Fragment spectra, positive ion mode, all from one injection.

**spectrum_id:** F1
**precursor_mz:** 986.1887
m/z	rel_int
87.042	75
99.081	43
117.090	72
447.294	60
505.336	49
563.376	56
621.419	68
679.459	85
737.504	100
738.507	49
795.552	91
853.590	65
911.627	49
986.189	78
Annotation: Fragments with one fitting formula: 117.090 C6H13O2+, 87.042 C4H7O2+. Eluted at 10.0 min.

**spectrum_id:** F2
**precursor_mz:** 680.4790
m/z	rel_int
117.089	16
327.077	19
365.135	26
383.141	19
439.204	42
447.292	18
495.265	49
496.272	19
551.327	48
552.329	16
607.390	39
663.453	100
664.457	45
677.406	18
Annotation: Ion formula probably C42H67NO4P+. A better scan would help confirm this. Eluted at 10.3 min.

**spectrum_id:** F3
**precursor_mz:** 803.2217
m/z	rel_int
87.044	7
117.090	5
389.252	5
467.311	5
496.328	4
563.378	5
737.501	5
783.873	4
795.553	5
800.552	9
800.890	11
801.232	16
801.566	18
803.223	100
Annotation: Fragments with one fitting formula: 117.090 C6H13O2+, 87.044 C4H7O2+. Eluted at 10.3 min.

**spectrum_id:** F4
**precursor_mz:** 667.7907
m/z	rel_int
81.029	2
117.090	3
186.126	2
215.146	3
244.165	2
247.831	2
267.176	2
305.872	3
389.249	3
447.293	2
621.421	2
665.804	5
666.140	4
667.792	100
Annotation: Likely inorganic or metal-containing ion. A better scan would help confirm this. Eluted at 10.1 min.

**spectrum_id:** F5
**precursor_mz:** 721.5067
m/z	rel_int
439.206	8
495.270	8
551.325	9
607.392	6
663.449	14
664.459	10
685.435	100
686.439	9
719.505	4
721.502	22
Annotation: Ion formula probably C44H70N2O4P+. Another ion of the same compound would help confirm this. Much of the strong signal is not assigned to this ion. Eluted at 10.3 min.

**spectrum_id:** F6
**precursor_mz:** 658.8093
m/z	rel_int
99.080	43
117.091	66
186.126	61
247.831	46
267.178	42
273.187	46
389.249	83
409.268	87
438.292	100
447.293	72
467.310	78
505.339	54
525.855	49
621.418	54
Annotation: Fragments with one fitting formula: 117.091 C6H13O2+, 99.080 C6H11O+. Eluted at 10.0 min.

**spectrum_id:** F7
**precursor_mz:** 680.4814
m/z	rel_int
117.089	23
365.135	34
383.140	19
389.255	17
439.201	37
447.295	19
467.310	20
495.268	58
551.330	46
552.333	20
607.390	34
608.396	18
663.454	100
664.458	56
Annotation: Ion formula probably C42H67NO4P+. Eluted at 10.3 min.

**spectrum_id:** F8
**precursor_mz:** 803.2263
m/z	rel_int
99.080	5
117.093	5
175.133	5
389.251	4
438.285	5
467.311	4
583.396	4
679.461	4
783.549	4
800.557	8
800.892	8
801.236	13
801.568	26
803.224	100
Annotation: Unassigned. Eluted at 10.3 min.

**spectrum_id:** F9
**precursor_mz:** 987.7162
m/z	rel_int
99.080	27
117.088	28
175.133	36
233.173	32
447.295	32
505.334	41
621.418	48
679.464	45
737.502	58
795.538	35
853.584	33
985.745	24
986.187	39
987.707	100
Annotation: Ion formula probably C57H100N2O9P+. Eluted at 10.0 min.

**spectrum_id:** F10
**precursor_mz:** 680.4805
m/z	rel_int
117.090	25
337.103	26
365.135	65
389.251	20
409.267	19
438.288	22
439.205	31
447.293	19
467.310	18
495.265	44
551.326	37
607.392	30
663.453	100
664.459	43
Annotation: Ion formula probably C42H67NO4P+. A better scan would help confirm this. Eluted at 10.3 min.

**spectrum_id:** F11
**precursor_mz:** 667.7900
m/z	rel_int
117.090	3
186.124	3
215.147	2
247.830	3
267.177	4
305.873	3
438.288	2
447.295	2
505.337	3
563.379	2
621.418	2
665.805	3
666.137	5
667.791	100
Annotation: Likely inorganic or metal-containing ion. A better scan would help confirm this. Eluted at 10.0 min.

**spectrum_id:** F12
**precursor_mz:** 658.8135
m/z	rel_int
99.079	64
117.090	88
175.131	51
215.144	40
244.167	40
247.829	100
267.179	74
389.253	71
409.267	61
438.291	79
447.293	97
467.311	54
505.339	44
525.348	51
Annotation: No confident match or formula. Eluted at 10.0 min.

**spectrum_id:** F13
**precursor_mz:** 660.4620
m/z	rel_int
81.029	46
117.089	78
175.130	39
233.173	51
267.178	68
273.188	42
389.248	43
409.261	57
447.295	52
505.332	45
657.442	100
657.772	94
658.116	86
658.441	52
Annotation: Unknown. Eluted at 10.0 min.

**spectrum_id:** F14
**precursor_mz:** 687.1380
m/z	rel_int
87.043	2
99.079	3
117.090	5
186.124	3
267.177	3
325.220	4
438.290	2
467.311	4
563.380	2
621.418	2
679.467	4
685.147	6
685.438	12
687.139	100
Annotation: Fragments with one fitting formula: 87.043 C4H7O2+. Eluted at 10.2 min.

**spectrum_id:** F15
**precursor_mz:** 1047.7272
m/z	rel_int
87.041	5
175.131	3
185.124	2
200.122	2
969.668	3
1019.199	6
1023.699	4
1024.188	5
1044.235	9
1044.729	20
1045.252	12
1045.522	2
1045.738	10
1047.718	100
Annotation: Neutral losses: C6H6 to 969.668. Eluted at 10.5 min.

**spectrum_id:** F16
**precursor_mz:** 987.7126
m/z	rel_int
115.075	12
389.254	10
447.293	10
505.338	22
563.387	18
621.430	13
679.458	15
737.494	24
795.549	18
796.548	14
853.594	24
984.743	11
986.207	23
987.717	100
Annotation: Fragments with one fitting formula: 115.075 C6H11O2+. Eluted at 10.0 min.

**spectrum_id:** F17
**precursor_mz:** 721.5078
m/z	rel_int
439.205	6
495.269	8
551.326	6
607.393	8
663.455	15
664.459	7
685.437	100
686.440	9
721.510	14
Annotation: Ion formula probably C44H70N2O4P+. Another ion of the same compound would help confirm this. Much of the strong signal is not assigned to this ion. Eluted at 10.3 min.

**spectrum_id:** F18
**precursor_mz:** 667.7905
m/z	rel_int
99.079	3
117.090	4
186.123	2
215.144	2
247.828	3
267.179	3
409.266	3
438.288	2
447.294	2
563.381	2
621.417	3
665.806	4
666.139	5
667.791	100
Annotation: Likely inorganic or metal-containing ion. A better scan would help confirm this. Eluted at 10.0 min.

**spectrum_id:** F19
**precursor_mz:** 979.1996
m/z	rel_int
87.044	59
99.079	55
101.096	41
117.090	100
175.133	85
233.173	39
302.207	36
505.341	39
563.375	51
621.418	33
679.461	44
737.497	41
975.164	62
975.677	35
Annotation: Fragments with one fitting formula: 87.044 C4H7O2+. Eluted at 10.0 min.

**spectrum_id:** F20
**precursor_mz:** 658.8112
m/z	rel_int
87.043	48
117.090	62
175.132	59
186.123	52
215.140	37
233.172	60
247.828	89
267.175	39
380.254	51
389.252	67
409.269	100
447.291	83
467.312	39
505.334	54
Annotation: Fragments with one fitting formula: 117.090 C6H13O2+, 87.043 C4H7O2+. Eluted at 10.1 min.

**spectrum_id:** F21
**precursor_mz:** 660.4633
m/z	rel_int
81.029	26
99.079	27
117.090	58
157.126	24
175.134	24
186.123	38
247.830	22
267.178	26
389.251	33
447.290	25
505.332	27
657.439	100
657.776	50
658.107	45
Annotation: Fragments with one fitting formula: 117.090 C6H13O2+. Eluted at 10.0 min.

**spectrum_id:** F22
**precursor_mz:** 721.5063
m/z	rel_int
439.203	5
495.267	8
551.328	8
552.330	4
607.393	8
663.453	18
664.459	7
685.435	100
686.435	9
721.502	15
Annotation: Ion formula probably C44H70N2O4P+. Another ion of the same compound would help confirm this. Much of the strong signal is not assigned to this ion. Eluted at 10.3 min.

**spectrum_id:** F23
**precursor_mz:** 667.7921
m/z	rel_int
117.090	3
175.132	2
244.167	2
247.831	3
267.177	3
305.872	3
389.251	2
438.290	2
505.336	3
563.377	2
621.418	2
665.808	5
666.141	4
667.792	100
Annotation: Likely inorganic or metal-containing ion. A better scan would help confirm this. Eluted at 10.1 min.

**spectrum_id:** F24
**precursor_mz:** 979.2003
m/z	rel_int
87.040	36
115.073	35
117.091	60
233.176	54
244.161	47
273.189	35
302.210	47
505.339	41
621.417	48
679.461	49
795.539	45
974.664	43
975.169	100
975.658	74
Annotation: Fragments with one fitting formula: 117.091 C6H13O2+. Eluted at 10.0 min.

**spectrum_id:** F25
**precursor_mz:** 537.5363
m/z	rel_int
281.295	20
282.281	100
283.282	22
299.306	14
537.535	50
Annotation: Composition C34H69N2O2+; not identified further. A better scan would help confirm this. Eluted at 10.4 min.

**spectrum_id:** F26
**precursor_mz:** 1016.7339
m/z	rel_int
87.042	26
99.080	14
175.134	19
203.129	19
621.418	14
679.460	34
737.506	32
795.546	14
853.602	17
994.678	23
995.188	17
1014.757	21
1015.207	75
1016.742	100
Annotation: Fragments with one fitting formula: 99.080 C6H11O+, 87.042 C4H7O2+. Eluted at 10.2 min.

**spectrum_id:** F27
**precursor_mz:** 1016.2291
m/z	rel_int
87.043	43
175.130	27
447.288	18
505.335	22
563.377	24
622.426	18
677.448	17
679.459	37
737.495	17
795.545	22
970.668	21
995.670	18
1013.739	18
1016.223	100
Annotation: Fragments with one fitting formula: 87.043 C4H7O2+. Eluted at 10.2 min.

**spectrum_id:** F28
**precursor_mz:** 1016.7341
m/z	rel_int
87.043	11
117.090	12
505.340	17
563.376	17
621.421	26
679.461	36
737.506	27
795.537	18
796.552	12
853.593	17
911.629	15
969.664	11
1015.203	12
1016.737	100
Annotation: Fragments with one fitting formula: 117.090 C6H13O2+, 87.043 C4H7O2+. Eluted at 10.4 min.

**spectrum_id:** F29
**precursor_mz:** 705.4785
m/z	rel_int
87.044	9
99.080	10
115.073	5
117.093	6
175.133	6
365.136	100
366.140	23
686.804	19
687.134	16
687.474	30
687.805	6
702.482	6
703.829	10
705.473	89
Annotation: Fragments with one fitting formula: 99.080 C6H11O+, 87.044 C4H7O2+. Eluted at 10.4 min.

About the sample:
Organism or sample type: Homo sapiens
Acquired on: maXis
Sample: material: feces
Data set: Danone fermentation study
Repository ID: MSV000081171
